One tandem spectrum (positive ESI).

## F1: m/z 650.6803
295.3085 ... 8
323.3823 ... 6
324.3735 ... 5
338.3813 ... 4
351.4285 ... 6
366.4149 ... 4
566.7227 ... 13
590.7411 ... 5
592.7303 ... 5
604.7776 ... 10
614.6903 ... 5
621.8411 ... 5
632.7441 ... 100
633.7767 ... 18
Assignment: Best ion formula, uncertain: C43H88NO2+. This scan alone may not settle the call. Elutes at 3997 s.

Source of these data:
Source: Homo sapiens
Acquired on: LTQ Orbitrap Velos
Preparation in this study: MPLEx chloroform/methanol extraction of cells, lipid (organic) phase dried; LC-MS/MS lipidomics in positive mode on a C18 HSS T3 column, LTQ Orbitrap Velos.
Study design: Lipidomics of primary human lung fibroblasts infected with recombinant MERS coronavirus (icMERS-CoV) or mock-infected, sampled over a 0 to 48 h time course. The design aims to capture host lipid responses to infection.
Run details: method: lipidomics LC-MS/MS, HSST3 column, positive mode; treatment: icMERS-CoV infection; time: 36 h; material: primary lung fibroblasts
Dataset: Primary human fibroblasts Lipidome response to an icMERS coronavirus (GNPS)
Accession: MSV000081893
